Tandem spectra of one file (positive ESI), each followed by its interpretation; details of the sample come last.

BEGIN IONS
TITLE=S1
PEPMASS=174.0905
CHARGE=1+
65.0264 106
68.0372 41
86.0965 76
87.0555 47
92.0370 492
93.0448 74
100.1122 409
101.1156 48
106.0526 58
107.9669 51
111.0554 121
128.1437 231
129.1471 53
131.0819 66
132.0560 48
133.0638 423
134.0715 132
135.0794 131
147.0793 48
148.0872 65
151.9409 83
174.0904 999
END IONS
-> Fragments with one fitting formula: 134.0715 C7H8N3+, 132.0560 C7H6N3+, 100.1122 C6H14N+, 86.0965 C5H12N+. Commonly read as 86.0965 (leucine or isoleucine immonium), though other structures fit. It comes off at 7.4 min.

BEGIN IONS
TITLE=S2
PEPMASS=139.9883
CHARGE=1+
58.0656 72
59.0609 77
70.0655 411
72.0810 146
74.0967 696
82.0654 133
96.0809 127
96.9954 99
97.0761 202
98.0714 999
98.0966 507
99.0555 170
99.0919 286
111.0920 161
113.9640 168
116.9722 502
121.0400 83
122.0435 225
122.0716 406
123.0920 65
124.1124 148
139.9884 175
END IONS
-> No confident match or formula. It comes off at 7.3 min.

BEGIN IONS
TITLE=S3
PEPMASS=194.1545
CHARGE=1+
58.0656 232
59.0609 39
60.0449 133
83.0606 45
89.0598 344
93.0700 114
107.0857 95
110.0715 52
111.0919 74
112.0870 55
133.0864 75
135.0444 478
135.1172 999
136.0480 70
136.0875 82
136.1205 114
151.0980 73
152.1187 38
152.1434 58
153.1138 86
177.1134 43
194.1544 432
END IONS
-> Likely formula C12H19NO ([M+H]+, ion C12H20NO+). A better scan would help confirm this. It comes off at 7.4 min.
Peak assignments: 194.1544 = precursor; 152.1434 = C10H18N+ loss of C2H2O; 135.1172 = C10H15+ loss of C2H5NO; 107.0857 = C8H11+ loss of C4H9NO; 93.0700 = C7H9+; 60.0449 = C2H6NO+; 58.0656 = C3H8N+

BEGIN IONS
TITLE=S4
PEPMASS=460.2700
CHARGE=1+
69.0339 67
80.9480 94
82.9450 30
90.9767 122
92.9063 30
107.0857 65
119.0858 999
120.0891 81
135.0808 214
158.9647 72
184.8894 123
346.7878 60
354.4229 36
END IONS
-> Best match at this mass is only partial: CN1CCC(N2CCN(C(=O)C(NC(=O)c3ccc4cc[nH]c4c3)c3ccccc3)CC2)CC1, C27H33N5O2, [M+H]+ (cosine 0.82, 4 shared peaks). Ranked ion formulas (unconfirmed): C26H38NO6+ (score 0.38, explains 46%). Fragments with one fitting formula: 135.0808 C9H11O+, 119.0858 C9H11+, 107.0857 C8H11+, 69.0339 C4H5O+. It comes off at 7.4 min.

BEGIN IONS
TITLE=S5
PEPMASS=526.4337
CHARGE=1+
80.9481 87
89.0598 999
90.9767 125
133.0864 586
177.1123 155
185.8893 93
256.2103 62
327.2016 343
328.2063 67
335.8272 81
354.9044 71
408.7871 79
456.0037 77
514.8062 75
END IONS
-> [M+NH4]+ of C27H56O8; a weak lead is CCCCCCCCCCCCCOCCOCCOCCOCCOCCOCCOCCO or something close to it. Class: Organooxygen compounds. A better scan would help confirm this. It comes off at 7.4 min.
Ranked candidates for C27H56O8 [M+NH4]+: CCCCCCCCCCCCCOCCOCCOCCOCCOCCOCCOCCO (0.57); CC(C)CCCCCCCCCCOCCOCCOCCOCCOCCOCCOCCO (0.03); none of these (0.40)
Peak assignments: 327.2016 = C14H31O8+

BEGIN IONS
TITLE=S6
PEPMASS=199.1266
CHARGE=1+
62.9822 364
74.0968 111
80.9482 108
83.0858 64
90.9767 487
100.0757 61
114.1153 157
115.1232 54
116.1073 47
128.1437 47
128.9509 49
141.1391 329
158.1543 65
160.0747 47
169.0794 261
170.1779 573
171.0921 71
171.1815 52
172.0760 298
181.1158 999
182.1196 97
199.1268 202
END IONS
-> Precursor loses H2O to 181.1158. Fragments with one fitting formula: 141.1391 C8H17N2+, 115.1232 C6H15N2+, 83.0858 C6H11+, 74.0968 C4H12N+. It comes off at 7.3 min.

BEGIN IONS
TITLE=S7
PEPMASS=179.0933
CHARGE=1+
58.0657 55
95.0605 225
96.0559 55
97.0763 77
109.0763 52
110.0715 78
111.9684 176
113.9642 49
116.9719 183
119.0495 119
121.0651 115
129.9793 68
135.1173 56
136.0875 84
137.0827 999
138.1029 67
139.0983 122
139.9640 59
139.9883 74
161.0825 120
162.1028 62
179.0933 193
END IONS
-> Likely formula C8H10N4O ([M+H]+, ion C8H11N4O+). It comes off at 7.3 min.
Peak assignments: 179.0933 = precursor; 161.0825 = C8H9N4+ loss of H2O; 137.0827 = C6H9N4+ loss of C2H2O; 136.0875 = C7H10N3+ loss of HNCO; 110.0715 = C5H8N3+ loss of C3H3NO; 109.0763 = C6H9N2+ loss of C2H2N2O; 97.0763 = C5H9N2+ loss of C3H2N2O; 96.0559 = C4H6N3+ loss of C4H5NO; 95.0605 = C5H7N2+ loss of C3H4N2O; 58.0657 = C3H8N+

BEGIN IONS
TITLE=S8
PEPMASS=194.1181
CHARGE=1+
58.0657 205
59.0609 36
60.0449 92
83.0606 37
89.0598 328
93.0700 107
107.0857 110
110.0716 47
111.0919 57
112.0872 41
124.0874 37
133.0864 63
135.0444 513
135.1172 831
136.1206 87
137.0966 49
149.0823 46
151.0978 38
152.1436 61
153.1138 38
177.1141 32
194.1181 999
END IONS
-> Ion formula probably C11H16NO2+. A better scan would help confirm this. It comes off at 7.4 min.
Ranked candidates: (3-carboxyphenyl)methyl-trimethylazanium, C[N+](C)(C)Cc1cccc(C(=O)O)c1 as [M]+ (0.24); (4-carboxyphenyl)methyl-trimethylazanium, C[N+](C)(C)Cc1ccc(C(=O)O)cc1 as [M]+ (0.13); 1,3-Benzodioxolylbutanamine, CCC(N)Cc1ccc2c(c1)OCO2 as [M+H]+ (0.05); none of these (0.58)
Peak assignments: 194.1181 = precursor; 137.0966 = C9H13O+ loss of C2H3NO; 135.1172 = C10H15+ loss of CHNO2; 135.0444 = C8H7O2+ loss of C3H9N; 107.0857 = C8H11+ loss of C3H5NO2; 93.0700 = C7H9+; 60.0449 = C2H6NO+; 58.0657 = C3H8N+

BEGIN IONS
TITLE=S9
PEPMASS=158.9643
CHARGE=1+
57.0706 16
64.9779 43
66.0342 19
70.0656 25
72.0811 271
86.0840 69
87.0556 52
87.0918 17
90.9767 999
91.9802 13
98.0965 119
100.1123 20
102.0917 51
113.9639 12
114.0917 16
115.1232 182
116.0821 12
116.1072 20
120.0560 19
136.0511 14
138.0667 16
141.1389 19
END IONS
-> No annotation. It comes off at 7.4 min.

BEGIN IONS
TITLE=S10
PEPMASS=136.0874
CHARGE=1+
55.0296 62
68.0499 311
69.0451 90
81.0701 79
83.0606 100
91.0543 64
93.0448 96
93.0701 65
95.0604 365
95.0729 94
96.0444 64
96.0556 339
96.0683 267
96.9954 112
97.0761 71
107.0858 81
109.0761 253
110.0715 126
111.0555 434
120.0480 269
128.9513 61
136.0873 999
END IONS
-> Ion formula probably C7H10N3+. A better scan would help confirm this. It comes off at 7.3 min.
Peak assignments: 136.0873 = precursor; 110.0715 = C5H8N3+ loss of C2H2; 109.0761 = C6H9N2+ loss of HCN; 97.0761 = C5H9N2+ loss of C2HN; 96.0556 = C4H6N3+ loss of C3H4; 95.0604 = C5H7N2+ loss of C2H3N; 93.0448 = C5H5N2+ loss of C2H5N; 83.0606 = C4H7N2+ loss of C3H3N; 81.0701 = C6H9+ loss of CHN3; 69.0451 = C3H5N2+ loss of C4H5N; 68.0499 = C4H6N+ loss of C3H4N2; 55.0296 = C2H3N2+ loss of C5H7N

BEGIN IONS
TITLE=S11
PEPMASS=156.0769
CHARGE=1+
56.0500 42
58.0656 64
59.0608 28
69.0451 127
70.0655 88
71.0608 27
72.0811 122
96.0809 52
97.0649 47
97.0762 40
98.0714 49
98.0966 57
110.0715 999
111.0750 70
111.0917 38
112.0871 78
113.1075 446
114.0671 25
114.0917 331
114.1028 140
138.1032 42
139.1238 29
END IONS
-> [M+H]+ of C6H9N3O2, probably histidine, NC(Cc1c[nH]cn1)C(=O)O. Class: Carboxylic acids and derivatives. It comes off at 7.4 min.
Ranked candidates for C6H9N3O2 [M+H]+: histidine, NC(Cc1c[nH]cn1)C(=O)O (0.83); none of these (0.17)
Peak assignments: 112.0871 = C5H10N3+ loss of CO2; 110.0715 = C5H8N3+ histidine immonium; 98.0714 = C4H8N3+ loss of C2H2O2; 97.0762 = C5H9N2+ loss of CHNO2; 72.0811 = C4H10N+ loss of C2N2O2; 70.0655 = C4H8N+ loss of C2H2N2O2; 69.0451 = C3H5N2+ loss of C3H5NO2; 58.0656 = C3H8N+ loss of C3H2N2O2; 56.0500 = C3H6N+

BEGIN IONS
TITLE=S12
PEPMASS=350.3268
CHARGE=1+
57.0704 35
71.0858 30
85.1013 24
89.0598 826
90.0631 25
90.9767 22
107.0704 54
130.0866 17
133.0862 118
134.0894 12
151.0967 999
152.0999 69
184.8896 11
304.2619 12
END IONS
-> [M+NH4]+ of C19H40O4; a weak lead is 2-[2-(2-tridecoxyethoxy)ethoxy]ethanol, CCCCCCCCCCCCCOCCOCCOCCO or something close to it. Class: Organooxygen compounds. It comes off at 7.3 min.
Ranked candidates for C19H40O4 [M+NH4]+: 2-[2-(2-tridecoxyethoxy)ethoxy]ethanol, CCCCCCCCCCCCCOCCOCCOCCO (0.50); 2-[2-(2-tridecan-2-yloxyethoxy)ethoxy]ethanol, CCCCCCCCCCCC(C)OCCOCCOCCO (0.09); none of these (0.41)
Peak assignments: 151.0967 = C6H15O4+; 107.0704 = C4H11O3+

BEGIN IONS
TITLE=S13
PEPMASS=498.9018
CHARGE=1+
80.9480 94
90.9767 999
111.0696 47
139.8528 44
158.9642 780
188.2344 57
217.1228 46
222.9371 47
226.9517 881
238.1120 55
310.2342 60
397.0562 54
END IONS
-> Probably not a sample metabolite as such: salt cluster ion, C7H3O10F6Na6+. It comes off at 7.3 min.

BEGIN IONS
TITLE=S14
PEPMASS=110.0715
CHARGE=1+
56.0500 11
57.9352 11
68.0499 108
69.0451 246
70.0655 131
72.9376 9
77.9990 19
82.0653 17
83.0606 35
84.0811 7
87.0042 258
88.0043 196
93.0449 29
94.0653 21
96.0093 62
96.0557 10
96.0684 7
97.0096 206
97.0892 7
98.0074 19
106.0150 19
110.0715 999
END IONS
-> Ion formula C5H8N3+; adduct and structure open. A better scan would help confirm this. It comes off at 7.4 min.

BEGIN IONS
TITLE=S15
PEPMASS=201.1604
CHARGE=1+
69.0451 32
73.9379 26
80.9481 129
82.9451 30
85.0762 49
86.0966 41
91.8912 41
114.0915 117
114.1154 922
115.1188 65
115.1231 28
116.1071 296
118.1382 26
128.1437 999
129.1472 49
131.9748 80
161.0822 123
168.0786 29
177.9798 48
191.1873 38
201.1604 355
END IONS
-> Ranked ion formulas (unconfirmed): C10H21N2O2+ (score 0.30, explains 57%). Fragments with one fitting formula: 128.1437 C8H18N+, 116.1071 C6H14NO+, 114.0915 C6H12NO+. It comes off at 7.3 min.

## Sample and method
Mass spectrometer: Q Exactive
This injection: run type: blank
Data set: Nicotine Feeding Response Metabolomics
